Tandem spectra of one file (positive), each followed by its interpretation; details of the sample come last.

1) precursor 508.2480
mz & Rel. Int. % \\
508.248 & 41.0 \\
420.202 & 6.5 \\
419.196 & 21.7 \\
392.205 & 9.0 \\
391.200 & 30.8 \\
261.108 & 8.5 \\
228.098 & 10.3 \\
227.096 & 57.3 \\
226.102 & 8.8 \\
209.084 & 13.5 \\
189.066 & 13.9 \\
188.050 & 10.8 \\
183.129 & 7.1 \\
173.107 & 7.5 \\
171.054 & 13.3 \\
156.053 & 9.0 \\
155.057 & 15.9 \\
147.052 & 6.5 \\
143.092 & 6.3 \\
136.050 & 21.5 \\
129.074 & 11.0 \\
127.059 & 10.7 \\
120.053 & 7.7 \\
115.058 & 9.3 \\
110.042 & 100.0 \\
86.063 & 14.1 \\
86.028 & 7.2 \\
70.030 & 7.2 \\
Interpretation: Low-mass fragments fit 173.107 C11H13N2+, 143.092 C5H11N4O+. tR 1.8 min.

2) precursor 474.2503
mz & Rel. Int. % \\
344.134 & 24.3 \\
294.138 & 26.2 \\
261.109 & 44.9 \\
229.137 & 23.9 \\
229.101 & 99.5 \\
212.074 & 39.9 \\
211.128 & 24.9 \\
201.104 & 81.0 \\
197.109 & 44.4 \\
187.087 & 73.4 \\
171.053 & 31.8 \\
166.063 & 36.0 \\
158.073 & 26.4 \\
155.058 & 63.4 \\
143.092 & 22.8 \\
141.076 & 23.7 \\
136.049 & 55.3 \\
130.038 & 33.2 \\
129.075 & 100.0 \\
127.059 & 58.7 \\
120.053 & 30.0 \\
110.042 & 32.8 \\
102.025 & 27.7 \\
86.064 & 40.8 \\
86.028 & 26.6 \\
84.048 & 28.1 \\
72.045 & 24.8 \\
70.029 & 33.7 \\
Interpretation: Low-mass fragments fit 143.092 C5H11N4O+, 70.029 C3H4NO+. tR 1.8 min.

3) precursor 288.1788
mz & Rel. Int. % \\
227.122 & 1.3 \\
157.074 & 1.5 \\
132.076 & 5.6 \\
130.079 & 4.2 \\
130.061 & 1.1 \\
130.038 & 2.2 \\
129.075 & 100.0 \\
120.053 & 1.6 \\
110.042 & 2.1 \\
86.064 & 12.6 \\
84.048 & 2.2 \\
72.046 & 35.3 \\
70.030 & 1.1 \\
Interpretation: Likely magnesium adduct ion: MgC13H28O5+. Estimated probability 0.64. tR 2.1 min.

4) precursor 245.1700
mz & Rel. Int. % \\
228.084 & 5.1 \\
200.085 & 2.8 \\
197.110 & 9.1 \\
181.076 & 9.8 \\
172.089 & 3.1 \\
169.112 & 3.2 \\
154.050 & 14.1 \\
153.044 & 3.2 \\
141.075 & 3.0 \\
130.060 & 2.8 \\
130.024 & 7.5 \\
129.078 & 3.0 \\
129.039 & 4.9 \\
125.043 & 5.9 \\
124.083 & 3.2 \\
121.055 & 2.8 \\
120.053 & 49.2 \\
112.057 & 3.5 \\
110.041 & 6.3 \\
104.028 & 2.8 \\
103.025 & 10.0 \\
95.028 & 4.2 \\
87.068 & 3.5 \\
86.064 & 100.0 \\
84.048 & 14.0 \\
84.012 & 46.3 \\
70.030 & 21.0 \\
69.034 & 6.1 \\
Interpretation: Low-mass fragments fit 69.034 C4H5O+. tR 2.1 min.

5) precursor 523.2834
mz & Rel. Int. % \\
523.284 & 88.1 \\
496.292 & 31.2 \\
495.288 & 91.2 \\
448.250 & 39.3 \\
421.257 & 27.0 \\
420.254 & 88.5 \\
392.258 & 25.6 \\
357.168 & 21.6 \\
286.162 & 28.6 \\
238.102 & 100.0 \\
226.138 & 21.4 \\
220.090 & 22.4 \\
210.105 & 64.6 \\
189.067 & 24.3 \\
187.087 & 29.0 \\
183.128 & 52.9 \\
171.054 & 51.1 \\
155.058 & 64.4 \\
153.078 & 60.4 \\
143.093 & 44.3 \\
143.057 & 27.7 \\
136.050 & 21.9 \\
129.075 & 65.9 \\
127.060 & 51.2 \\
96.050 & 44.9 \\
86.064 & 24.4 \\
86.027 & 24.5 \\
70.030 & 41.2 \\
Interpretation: Losses from the precursor: CO to 495.288, C2H5NO2 to 448.250. Low-mass fragments fit 143.093 C5H11N4O+. tR 2.3 min.

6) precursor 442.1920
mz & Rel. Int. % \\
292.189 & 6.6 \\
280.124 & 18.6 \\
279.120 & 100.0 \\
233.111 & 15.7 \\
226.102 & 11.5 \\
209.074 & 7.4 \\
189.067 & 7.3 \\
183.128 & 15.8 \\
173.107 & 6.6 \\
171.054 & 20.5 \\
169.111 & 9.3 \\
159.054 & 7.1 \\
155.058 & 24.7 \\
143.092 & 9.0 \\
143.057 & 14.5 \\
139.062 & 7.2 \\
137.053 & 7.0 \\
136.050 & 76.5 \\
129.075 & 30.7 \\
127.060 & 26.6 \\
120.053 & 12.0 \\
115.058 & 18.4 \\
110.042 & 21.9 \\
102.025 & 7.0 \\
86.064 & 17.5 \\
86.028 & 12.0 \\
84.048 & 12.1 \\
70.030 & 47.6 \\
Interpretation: Low-mass fragments fit 143.092 C5H11N4O+, 139.062 C5H7N4O+. tR 2.4 min.

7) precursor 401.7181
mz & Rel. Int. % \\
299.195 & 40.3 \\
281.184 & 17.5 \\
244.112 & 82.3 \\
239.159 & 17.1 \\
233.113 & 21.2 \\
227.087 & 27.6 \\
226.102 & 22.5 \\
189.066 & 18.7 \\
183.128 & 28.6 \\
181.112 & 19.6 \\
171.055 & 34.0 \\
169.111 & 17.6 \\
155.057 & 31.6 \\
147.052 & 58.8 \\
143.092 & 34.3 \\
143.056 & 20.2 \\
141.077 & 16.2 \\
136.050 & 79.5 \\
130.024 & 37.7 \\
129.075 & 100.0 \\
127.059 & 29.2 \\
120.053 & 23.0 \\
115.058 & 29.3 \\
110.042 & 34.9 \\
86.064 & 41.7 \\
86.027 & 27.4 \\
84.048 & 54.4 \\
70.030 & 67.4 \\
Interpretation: Low-mass fragments fit 143.092 C5H11N4O+, 141.077 C5H9N4O+, 136.050 C6H6N3O+. tR 2.4 min.

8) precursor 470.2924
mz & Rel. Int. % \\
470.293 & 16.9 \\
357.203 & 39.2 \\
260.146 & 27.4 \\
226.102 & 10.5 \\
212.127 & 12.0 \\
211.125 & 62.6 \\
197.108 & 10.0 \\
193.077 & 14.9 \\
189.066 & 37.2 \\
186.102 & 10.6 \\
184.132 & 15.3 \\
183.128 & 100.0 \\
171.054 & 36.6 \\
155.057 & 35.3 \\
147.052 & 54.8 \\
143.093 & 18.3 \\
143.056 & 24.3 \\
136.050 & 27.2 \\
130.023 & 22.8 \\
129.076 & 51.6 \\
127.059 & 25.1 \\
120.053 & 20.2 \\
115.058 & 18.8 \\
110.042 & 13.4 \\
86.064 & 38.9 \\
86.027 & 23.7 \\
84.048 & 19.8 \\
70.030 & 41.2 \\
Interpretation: Low-mass fragments fit 143.093 C5H11N4O+. tR 2.4 min.

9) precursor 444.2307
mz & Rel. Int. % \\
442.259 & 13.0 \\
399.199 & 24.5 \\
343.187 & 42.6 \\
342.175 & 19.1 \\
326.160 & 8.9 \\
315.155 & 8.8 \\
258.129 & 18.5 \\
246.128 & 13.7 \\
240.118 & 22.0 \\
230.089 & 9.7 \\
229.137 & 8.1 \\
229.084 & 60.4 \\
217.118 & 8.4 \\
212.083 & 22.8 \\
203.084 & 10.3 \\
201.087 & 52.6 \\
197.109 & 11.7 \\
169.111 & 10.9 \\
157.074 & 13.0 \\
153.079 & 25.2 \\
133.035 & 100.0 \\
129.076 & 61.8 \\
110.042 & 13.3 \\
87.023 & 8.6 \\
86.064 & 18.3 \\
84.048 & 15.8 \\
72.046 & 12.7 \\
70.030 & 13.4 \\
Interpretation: No annotation. tR 2.6 min.

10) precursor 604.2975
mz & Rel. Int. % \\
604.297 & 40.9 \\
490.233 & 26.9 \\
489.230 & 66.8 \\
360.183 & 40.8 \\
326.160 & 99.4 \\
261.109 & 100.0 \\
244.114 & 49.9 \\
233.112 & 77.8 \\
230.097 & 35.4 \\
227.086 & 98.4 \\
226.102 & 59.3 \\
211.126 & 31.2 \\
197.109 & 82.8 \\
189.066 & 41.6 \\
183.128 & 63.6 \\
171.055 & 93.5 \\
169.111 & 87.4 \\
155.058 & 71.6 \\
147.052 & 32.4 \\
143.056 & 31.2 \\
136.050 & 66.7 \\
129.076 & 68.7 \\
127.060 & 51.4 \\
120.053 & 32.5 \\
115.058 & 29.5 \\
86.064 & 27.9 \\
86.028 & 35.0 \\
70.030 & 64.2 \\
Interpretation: Low-mass fragments fit 136.050 C6H6N3O+. tR 2.6 min.

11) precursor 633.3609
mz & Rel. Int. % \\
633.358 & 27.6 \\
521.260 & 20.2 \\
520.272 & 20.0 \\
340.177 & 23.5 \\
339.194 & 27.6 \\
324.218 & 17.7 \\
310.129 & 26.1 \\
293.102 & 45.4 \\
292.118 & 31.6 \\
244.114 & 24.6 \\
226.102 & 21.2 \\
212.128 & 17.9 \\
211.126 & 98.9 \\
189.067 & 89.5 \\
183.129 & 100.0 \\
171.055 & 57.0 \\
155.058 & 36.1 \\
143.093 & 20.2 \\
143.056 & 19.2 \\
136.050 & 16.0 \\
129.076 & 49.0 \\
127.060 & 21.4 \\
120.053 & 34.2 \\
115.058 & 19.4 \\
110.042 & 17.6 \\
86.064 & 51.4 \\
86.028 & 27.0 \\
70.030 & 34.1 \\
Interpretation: Low-mass fragments fit 143.093 C5H11N4O+, 136.050 C6H6N3O+. tR 2.9 min.

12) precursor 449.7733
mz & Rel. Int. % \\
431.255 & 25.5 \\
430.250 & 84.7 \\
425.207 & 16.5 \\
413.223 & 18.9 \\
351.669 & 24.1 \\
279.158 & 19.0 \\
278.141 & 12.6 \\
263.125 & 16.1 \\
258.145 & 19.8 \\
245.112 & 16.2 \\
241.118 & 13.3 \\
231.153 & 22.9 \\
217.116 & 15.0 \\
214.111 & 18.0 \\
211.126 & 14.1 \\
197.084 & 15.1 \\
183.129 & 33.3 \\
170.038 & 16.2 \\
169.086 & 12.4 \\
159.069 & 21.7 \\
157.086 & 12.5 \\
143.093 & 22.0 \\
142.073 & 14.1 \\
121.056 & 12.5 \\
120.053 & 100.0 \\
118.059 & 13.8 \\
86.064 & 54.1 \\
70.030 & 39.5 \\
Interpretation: Low-mass fragments fit 157.086 C8H13O3+, 143.093 C5H11N4O+. tR 3.3 min.

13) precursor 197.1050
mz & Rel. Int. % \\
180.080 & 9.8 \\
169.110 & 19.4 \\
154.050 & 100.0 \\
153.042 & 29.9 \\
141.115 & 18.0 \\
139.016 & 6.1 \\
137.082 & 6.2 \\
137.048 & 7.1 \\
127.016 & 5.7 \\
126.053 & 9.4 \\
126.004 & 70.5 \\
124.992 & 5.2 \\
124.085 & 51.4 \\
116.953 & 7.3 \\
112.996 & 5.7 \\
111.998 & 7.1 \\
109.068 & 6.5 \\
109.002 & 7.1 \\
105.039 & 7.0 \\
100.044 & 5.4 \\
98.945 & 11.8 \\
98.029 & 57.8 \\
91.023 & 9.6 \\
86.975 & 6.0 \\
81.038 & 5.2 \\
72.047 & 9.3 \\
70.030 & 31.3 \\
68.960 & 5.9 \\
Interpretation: Losses from the precursor: CO to 169.110. Low-mass fragments fit 154.050 C7H8NO3+, 137.082 C6H9N4+. tR 4.0 min.

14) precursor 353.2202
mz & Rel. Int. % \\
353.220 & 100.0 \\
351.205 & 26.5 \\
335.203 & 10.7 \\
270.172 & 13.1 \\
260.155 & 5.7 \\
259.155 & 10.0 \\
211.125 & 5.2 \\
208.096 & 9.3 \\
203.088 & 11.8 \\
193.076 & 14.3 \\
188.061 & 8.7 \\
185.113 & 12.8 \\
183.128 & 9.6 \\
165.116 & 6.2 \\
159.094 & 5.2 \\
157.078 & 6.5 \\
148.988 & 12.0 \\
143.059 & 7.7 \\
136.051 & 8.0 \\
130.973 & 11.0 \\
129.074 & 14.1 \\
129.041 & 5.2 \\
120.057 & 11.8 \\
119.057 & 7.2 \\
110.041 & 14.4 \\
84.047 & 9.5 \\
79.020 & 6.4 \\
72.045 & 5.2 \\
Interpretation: Low-mass fragments fit 72.045 C3H6NO+. tR 4.1 min.

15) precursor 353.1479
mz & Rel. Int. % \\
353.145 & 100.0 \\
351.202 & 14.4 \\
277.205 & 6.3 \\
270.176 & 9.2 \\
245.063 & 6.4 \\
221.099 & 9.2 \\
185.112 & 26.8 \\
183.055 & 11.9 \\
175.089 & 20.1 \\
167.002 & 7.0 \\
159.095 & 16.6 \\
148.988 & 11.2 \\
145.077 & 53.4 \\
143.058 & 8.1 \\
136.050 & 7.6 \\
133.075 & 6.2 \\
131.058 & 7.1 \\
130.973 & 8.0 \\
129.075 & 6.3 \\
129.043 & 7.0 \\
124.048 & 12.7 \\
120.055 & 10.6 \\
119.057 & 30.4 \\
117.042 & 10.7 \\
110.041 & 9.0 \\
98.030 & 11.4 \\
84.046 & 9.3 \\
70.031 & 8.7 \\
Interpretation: Tentative composition C18H22N2NaO4+. A better scan would help confirm this. tR 4.2 min.

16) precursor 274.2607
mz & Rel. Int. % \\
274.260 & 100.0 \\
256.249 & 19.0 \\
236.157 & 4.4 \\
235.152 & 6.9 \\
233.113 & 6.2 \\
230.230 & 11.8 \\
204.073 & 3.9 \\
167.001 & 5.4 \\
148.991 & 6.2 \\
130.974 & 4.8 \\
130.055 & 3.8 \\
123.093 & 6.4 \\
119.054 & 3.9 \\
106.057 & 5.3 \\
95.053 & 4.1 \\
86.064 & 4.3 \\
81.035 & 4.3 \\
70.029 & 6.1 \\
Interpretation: Losses from the precursor: H2O to 256.249. Low-mass fragments fit 70.029 C3H4NO+. tR 4.2 min.

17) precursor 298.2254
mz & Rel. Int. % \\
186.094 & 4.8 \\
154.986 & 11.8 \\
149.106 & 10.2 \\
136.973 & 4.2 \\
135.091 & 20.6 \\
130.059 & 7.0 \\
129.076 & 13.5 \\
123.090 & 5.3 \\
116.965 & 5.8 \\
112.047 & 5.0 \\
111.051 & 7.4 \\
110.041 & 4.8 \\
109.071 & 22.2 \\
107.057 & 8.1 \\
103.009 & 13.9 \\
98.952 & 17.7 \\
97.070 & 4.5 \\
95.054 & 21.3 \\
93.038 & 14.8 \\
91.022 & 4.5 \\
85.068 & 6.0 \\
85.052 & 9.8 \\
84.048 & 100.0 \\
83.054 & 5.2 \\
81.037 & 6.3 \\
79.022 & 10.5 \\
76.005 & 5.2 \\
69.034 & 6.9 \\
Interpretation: Low-mass fragments fit 135.091 C8H11N2+, 69.034 C4H5O+. tR 4.3 min.

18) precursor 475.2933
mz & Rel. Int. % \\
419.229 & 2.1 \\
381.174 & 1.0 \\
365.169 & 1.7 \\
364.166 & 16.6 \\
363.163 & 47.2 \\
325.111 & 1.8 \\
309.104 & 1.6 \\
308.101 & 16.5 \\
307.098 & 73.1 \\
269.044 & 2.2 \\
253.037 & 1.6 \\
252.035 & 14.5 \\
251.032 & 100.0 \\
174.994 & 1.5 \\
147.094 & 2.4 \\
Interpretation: Tentative composition C26H35N8O+. This ion alone may not settle the call. Much of the strong signal is not assigned to this ion. tR 5.7 min.

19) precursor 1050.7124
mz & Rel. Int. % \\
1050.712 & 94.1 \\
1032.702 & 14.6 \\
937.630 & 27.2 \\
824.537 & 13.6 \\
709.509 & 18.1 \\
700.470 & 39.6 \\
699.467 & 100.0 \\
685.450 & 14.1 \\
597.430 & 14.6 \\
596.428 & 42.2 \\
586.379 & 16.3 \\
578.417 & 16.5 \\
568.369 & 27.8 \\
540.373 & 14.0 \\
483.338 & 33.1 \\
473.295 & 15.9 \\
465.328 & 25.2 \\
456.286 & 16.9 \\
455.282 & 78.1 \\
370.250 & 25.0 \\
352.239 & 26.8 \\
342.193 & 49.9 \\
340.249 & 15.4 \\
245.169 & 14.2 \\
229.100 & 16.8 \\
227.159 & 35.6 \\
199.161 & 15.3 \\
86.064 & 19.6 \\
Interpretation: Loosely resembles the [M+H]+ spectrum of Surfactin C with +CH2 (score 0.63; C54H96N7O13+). Losses from the precursor: H2O to 1032.702. tR 6.5 min.

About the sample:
Source: Staphylococcus sp.
Mass spectrometer: impact HD
Sample metadata: extract: SPE HLB, 100% MeOH elution; setting: human skin isolate; medium: TSB; material: culture extract of skin isolate
Study: Human Skin Microbiome Isolates
MassIVE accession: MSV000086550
